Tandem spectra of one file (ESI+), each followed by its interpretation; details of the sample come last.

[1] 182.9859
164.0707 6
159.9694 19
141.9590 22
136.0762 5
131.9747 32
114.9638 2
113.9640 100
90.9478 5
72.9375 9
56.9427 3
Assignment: Reads as inorganic or metal-containing ion. Confidence 0.80. Retention time: 2.7 min.

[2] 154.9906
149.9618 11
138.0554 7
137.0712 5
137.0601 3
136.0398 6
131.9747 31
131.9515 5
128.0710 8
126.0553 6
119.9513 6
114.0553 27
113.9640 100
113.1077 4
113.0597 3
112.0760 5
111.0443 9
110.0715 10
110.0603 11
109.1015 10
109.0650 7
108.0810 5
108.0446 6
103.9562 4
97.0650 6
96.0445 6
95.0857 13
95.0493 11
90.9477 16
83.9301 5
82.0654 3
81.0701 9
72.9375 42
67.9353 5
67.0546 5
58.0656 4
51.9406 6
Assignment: Likely iron adduct ion: FeC4H7N2O+. Confidence 0.97. Retention time: 2.7 min.

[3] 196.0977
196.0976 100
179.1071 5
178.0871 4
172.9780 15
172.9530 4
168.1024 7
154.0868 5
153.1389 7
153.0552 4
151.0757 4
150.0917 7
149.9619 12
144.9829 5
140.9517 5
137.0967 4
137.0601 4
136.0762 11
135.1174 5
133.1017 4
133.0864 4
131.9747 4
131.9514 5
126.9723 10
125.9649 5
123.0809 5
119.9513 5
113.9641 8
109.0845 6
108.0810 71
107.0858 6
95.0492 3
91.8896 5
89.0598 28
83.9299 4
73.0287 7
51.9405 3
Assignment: Ion formula probably C10H14NO3+. Confidence 0.78. Retention time: 2.7 min.
Possible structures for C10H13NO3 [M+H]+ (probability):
3-(5-formyl-2,4-dimethyl-1H-pyrrol-3-yl)propanoic acid, Cc1[nH]c(C=O)c(C)c1CCC(=O)O 0.13
something else 0.87
Fragment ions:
m/z 73.0287 C3H5O2+ loss of C7H9NO
m/z 89.0598 C4H9O2+ loss of C6H5NO
m/z 95.0492 C6H7O+ loss of C4H7NO2
m/z 107.0858 C8H11+ loss of C2H3NO3
m/z 108.0810 C7H10N+ loss of C3H4O3
m/z 123.0809 C8H11O+ loss of C2H3NO2
m/z 136.0762 C8H10NO+ loss of C2H4O2
m/z 137.0601 C8H9O2+ loss of C2H5NO
m/z 137.0967 C9H13O+ loss of CHNO2
m/z 150.0917 C9H12NO+ loss of CH2O2
m/z 151.0757 C9H11O2+ loss of CH3NO
m/z 153.0552 C8H9O3+ loss of C2H5N
m/z 154.0868 C8H12NO2+ loss of C2H2O
m/z 168.1024 C9H14NO2+ loss of CO
m/z 178.0871 C10H12NO2+ loss of H2O
m/z 196.0976 C10H14NO3+ (precursor)

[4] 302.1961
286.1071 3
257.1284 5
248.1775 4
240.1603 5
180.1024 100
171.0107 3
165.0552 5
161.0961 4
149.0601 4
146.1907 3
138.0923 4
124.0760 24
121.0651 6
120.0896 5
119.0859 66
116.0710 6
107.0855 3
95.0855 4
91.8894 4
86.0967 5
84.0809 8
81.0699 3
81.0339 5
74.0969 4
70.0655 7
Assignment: Ion formula probably C15H28NO5+. A better scan would help confirm this. Retention time: 2.7 min.

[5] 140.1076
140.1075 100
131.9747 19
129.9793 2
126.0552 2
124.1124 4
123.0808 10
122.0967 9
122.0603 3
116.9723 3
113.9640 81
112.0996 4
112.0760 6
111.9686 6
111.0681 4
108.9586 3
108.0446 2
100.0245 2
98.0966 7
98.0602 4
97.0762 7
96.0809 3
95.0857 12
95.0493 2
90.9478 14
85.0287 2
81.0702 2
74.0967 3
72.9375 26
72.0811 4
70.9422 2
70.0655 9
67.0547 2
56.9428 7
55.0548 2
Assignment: Ion formula probably C8H14NO+. The call may need more than this one scan. Some main peaks are unassigned, so the spectrum may be mixed. Retention time: 2.8 min.

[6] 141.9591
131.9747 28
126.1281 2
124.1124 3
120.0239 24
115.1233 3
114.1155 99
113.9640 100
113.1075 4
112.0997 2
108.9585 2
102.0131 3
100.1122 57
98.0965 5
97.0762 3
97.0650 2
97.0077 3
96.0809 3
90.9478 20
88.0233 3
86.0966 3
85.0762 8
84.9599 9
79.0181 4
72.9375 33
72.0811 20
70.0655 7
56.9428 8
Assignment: Reads as inorganic or metal-containing ion. Confidence 0.80. Retention time: 2.8 min.

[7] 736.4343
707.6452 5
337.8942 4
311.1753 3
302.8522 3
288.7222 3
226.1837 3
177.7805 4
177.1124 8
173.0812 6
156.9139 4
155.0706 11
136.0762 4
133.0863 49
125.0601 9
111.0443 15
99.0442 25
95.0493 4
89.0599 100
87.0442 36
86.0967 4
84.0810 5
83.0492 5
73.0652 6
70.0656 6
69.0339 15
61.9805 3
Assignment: Likely formula C32H62O17 ([M+NH4]+, ion C32H66NO17+). Confidence 0.85. Retention time: 2.9 min.
Possible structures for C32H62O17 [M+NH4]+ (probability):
OCCOCCOCCOCCOCCOCCOCCOC1COC2C(OCCOCCOCCOCCOCCOCCO)COC12 (in silico) 0.12
something else 0.88
Fragment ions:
m/z 69.0339 C4H5O+
m/z 73.0652 C4H9O+
m/z 83.0492 C5H7O+
m/z 87.0442 C4H7O2+
m/z 89.0599 C4H9O2+
m/z 99.0442 C5H7O2+
m/z 111.0443 C6H7O2+
m/z 125.0601 C7H9O2+
m/z 133.0863 C6H13O3+
m/z 155.0706 C8H11O3+
m/z 173.0812 C8H13O4+
m/z 177.1124 C8H17O4+

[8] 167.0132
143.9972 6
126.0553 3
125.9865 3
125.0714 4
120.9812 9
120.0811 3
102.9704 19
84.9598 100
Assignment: Reads as inorganic or metal-containing ion. Confidence 0.80. Retention time: 2.9 min.

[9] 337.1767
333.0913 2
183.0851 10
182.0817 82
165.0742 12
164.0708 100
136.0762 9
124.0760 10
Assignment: Likely formula C17H24N2O5 ([M+H]+, ion C17H25N2O5+). A better scan would help confirm this. Confidence 0.73. Retention time: 2.9 min.
Fragment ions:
m/z 124.0760 C7H10NO+
m/z 136.0762 C8H10NO+
m/z 164.0708 C9H10NO2+ loss of C8H15NO3
m/z 182.0817 C9H12NO3+ loss of C8H13NO2

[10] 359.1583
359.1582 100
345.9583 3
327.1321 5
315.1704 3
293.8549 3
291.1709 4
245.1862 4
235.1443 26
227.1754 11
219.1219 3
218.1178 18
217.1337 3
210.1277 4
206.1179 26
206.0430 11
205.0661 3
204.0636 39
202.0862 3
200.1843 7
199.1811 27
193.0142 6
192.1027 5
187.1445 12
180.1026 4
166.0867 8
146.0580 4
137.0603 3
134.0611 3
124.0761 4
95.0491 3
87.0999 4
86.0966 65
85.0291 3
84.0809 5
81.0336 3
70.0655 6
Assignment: Likely formula C17H24N2O5 ([M+Na]+, ion C17H24N2NaO5+). A better scan would help confirm this. Confidence 0.73. Retention time: 2.9 min.
Fragment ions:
m/z 70.0655 C4H8N+
m/z 81.0336 C5H5O+
m/z 84.0809 C5H10N+
m/z 85.0291 C4H5O2+
m/z 86.0966 C5H12N+
m/z 95.0491 C6H7O+
m/z 124.0761 C7H10NO+
m/z 134.0611 C8H8NO+
m/z 137.0603 C8H9O2+
m/z 146.0580 C7H9NNaO+
m/z 166.0867 C9H12NO2+ loss of C8H12NNaO3
m/z 180.1026 C10H14NO2+ loss of C7H10NNaO3
m/z 187.1445 C9H19N2O2+ loss of C8H5NaO3
m/z 192.1027 C11H14NO2+ loss of C6H10NNaO3
m/z 193.0142 C9H5O5+ loss of C8H19N2Na
m/z 202.0862 C12H12NO2+ loss of C5H12NNaO3
m/z 204.0636 C9H11NNaO3+ loss of C8H13NO2
m/z 206.0430 C8H9NNaO4+ loss of C9H15NO
m/z 206.1179 C12H16NO2+ loss of C5H8NNaO3
m/z 210.1277 C15H16N+ loss of C2H8NNaO5
m/z 217.1337 C13H17N2O+ loss of C4H7NaO4
m/z 218.1178 C13H16NO2+ loss of C4H8NNaO3
m/z 235.1443 C13H19N2O2+ loss of C4H5NaO3
m/z 291.1709 C16H23N2O3+ loss of CHNaO2
m/z 327.1321 C16H20N2NaO4+ loss of CH4O
m/z 359.1582 C17H24N2NaO5+ (precursor)

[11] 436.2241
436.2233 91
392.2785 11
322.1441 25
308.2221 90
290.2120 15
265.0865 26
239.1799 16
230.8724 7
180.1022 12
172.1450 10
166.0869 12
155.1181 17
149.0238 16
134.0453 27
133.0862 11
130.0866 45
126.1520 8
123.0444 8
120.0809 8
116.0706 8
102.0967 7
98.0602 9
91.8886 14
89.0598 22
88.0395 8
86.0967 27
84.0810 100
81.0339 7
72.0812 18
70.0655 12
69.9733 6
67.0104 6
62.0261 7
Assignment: Ion formula probably C25H30N3O4+. A better scan would help confirm this. Confidence 0.73. Retention time: 2.9 min.
Possible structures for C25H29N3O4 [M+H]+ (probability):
Cadabicine, O=C1C=Cc2ccc(O)c(c2)Oc2ccc(cc2)C=CC(=O)NCCCNCCCCN1 0.23
O=C1C=Cc2ccc(cc2)Oc2cc(ccc2O)C=CC(=O)NCCCNCCCCN1 (in silico) 0.05
something else 0.72
Fragment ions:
m/z 70.0655 C4H8N+
m/z 72.0812 C4H10N+
m/z 81.0339 C5H5O+
m/z 84.0810 C5H10N+
m/z 86.0967 C5H12N+
m/z 88.0395 C3H6NO2+
m/z 98.0602 C5H8NO+
m/z 116.0706 C5H10NO2+
m/z 120.0809 C8H10N+
m/z 123.0444 C7H7O2+
m/z 130.0866 C6H12NO2+
m/z 134.0453 C4H8NO4+
m/z 149.0238 C8H5O3+
m/z 155.1181 C8H15N2O+
m/z 166.0869 C9H12NO2+
m/z 172.1450 C8H18N3O+
m/z 180.1022 C10H14NO2+
m/z 239.1799 C18H23+ loss of C7H7N3O4
m/z 265.0865 C17H13O3+ loss of C8H17N3O
m/z 322.1441 C20H20NO3+ loss of C5H10N2O
m/z 436.2233 C25H30N3O4+ (precursor)

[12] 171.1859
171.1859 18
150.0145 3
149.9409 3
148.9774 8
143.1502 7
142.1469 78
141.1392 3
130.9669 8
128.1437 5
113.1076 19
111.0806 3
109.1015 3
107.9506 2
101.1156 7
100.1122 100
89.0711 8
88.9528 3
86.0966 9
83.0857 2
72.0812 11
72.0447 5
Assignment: Likely formula C10H22N2 ([M+H]+, ion C10H23N2+). Confidence 0.89. Retention time: 3.0 min.
Possible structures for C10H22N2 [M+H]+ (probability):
N,N,N',N'-tetraethylethene-1,2-diamine, CCN(C=CN(CC)CC)CC 0.17
something else 0.83
Fragment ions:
m/z 72.0812 C4H10N+ loss of C6H13N
m/z 86.0966 C5H12N+ loss of C5H11N
m/z 100.1122 C6H14N+ loss of C4H9N
m/z 113.1076 C6H13N2+ loss of C4H10
m/z 128.1437 C8H18N+ loss of C2H5N
m/z 171.1859 C10H23N2+ (precursor)

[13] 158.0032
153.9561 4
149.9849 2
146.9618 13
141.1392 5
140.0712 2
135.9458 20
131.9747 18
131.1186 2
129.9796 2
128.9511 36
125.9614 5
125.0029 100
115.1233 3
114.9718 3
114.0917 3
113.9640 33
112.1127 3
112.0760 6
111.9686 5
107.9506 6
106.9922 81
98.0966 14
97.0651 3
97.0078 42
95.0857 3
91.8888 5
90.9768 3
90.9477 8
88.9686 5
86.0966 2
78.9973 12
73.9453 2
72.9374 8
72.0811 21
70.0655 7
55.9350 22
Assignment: Not annotated. Retention time: 3.0 min.

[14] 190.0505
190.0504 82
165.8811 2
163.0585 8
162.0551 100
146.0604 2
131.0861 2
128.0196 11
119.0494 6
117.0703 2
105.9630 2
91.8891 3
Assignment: [M+H]+ of C10H7NO3; a weak lead is Kynurenic acid, O=C(O)c1cc(=O)c2ccccc2[nH]1 or something close to it. Likely class: Quinolines and derivatives. Confidence 0.54. Retention time: 3.0 min.
Possible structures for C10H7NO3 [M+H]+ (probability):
Kynurenic acid, O=C(O)c1cc(=O)c2ccccc2[nH]1 0.27
8-hydroxy-2-quinolinecarboxylic acid, O=C(O)c1ccc2cccc(O)c2n1 0.05
something else 0.68
Fragment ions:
m/z 119.0494 C8H7O+ loss of C2HNO2
m/z 162.0551 C9H8NO2+ loss of CO
m/z 190.0504 C10H8NO3+ (precursor)

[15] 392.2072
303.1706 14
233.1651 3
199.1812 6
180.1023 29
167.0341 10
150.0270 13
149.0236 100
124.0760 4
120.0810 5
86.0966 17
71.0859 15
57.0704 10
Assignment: Ion formula probably C21H30NO6+. The call may need more than this one scan. Confidence 0.57. Retention time: 3.0 min.
Fragment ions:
m/z 57.0704 C4H9+
m/z 71.0859 C5H11+
m/z 149.0236 C8H5O3+
m/z 167.0341 C8H7O4+
m/z 180.1023 C10H14NO2+

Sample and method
Species: Homo sapiens
Mass spectrometer: Q Exactive
Preparation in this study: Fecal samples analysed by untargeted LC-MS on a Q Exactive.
Material: feces
Clinical group: inflammatory bowel disease
Study: IBD Stool Samples Metabolomics
